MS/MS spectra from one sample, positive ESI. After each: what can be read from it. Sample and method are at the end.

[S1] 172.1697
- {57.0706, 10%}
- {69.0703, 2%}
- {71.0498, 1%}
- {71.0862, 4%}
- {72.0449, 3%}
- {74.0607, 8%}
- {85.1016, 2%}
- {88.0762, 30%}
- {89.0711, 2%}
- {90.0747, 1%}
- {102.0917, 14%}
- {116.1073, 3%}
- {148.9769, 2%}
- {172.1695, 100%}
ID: Losses from the precursor: C4H8 to 116.1073. [M+H]+ of C10H21NO, probably Decanamide, CCCCCCCCCC(N)=O. Class: Fatty Acyls. RT = 260 s.
Candidates for C10H21NO [M+H]+, with the chance of each: Decanamide, CCCCCCCCCC(N)=O: 73% | none of these: 27%

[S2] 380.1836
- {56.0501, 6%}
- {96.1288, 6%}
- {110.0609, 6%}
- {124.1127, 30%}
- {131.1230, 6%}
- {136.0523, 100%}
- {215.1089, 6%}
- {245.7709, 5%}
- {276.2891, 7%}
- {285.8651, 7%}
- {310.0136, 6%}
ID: Small ions: 124.1127 C8H14N+, 110.0609 C6H8NO+, 56.0501 C3H6N+. RT = 275 s

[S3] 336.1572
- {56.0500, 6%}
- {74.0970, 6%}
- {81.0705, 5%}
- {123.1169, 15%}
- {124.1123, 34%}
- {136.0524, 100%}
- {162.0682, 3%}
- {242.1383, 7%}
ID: Tentative composition C15H27ClNO5+. RT = 276 s.
Candidates for C15H26ClNO5 [M+H]+, with the chance of each: CC1(C)CC(OC(=O)CCC(=O)O)CC(C)(C)N1OCCCl (in silico): 15% | none of these: 85%

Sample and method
Source: Synechococcus elongatus
Instrument: Q Exactive HF
Sample metadata: genotype: cutA knockout; treatment: no protein control; material: cell extract; extract: ethyl acetate, resuspended in 50% methanol
Dataset: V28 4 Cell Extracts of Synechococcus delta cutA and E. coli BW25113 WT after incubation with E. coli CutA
